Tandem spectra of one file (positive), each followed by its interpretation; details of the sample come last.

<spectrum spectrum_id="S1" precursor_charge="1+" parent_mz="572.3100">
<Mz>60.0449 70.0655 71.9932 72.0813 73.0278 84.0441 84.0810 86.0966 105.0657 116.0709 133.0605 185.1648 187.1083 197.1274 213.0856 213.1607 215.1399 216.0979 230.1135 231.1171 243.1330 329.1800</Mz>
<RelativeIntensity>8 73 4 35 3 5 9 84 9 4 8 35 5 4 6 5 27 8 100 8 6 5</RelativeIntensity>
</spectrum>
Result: Fragments with one fitting formula: 105.0657 C3H9N2O2+, 86.0966 C5H12N+, 84.0810 C5H10N+, 84.0441 C4H6NO+, 72.0813 C4H10N+, 70.0655 C4H8N+, 60.0449 C2H6NO+. No formula scored well. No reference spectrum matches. Observed at 105 s.

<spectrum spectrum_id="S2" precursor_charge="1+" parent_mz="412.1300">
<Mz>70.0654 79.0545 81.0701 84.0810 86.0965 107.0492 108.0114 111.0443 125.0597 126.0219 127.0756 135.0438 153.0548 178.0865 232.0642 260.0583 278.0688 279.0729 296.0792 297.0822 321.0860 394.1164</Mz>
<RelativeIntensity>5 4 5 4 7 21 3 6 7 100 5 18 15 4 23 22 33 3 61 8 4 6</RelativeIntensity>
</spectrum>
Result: Fragments with one fitting formula: 86.0965 C5H12N+, 81.0701 C6H9+. Formula candidates: C24H18N3O4+, score 0.22. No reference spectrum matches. Observed at 95 s.

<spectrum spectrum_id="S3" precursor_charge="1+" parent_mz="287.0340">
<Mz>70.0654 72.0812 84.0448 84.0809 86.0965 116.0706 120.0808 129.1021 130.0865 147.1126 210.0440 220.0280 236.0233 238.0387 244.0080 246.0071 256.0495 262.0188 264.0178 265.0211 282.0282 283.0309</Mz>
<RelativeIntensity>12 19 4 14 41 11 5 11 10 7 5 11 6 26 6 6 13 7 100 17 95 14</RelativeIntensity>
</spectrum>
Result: Fragments with one fitting formula: 86.0965 C5H12N+, 84.0809 C5H10N+, 72.0812 C4H10N+, 70.0654 C4H8N+. No formula scored well. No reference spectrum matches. Observed at 93 s.

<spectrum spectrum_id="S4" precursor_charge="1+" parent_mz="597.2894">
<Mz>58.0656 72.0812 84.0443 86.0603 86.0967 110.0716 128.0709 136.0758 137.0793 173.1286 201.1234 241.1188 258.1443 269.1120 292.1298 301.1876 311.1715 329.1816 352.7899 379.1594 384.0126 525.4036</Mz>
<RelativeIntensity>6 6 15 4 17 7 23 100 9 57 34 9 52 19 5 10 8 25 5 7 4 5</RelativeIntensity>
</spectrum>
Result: Fragments with one fitting formula: 86.0967 C5H12N+, 84.0443 C4H6NO+, 72.0812 C4H10N+, 58.0656 C3H8N+. No formula scored well. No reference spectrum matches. Observed at 107 s.

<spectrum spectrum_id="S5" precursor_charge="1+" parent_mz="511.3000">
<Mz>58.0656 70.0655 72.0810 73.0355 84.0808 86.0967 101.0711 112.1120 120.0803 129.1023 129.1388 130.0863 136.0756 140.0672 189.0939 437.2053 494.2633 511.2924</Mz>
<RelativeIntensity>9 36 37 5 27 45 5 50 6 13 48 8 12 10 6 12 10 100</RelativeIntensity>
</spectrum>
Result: Fragments with one fitting formula: 129.1388 C7H17N2+, 120.0803 C8H10N+, 112.1120 C7H14N+, 101.0711 C4H9N2O+, 86.0967 C5H12N+, 84.0808 C5H10N+, 72.0810 C4H10N+, 70.0655 C4H8N+, 58.0656 C3H8N+. Formula candidates: C26H43N2O8+, score 0.23. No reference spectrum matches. Observed at 104 s.

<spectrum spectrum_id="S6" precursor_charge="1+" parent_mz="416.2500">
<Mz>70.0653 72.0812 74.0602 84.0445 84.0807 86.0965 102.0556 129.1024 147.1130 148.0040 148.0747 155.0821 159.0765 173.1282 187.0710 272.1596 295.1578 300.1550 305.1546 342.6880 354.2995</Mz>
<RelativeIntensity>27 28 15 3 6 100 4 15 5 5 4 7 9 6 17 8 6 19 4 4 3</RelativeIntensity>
<ann>"C4H8N+" "C4H10N+" "C3H8NO+" "" "C5H10N+" "C5H12N+" "" "C6H13N2O+" "C6H15N2O2+" "" "" "C7H11N2O2+" "C6H11N2O3+" "C8H17N2O2+" "C7H11N2O4+" "C12H22N3O4+" "" "C13H22N3O5+" "" "" ""</ann>
</spectrum>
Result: Ion formula probably C18H34N5O6+. Estimated probability 0.66. Observed at 80 s.

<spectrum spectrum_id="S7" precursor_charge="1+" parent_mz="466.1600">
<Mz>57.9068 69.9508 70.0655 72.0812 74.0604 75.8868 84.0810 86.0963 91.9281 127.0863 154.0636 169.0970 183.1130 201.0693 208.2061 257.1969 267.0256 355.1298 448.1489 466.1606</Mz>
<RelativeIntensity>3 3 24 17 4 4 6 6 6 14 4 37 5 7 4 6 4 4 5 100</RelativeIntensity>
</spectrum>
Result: Losses from the precursor: H2O to 448.1489. Fragments with one fitting formula: 86.0963 C5H12N+, 84.0810 C5H10N+, 74.0604 C3H8NO+, 72.0812 C4H10N+, 70.0655 C4H8N+. Formula candidates: C24H24N3O7+, score 0.43. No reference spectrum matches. Observed at 84 s.

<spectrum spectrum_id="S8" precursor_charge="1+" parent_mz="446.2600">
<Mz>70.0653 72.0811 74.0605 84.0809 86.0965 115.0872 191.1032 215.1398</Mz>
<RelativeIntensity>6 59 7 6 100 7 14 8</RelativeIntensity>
<ann>"C4H8N+" "C4H10N+" "C3H8NO+" "C5H10N+" "C5H12N+" "C5H11N2O+" "C7H15N2O4+" "C10H19N2O3+"</ann>
</spectrum>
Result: Ion formula probably C19H36N5O7+. Estimated probability 0.63. Observed at 79 s.

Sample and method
Sample origin: Mus musculus
Instrument: Q Exactive
Preparation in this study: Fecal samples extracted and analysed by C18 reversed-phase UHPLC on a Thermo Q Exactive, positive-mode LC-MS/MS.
Treatment: control (no sleep disruption)
Material: feces
Time: day 4 of sleep disruption
Strain: C57BL/6N
Latitude and longitude as deposited: 42.06 N, 87.67 W
Medium: high-fat diet
Method: C18 RP UHPLC, Q Exactive, positive mode
Dataset: ONR MouseStudy
Repository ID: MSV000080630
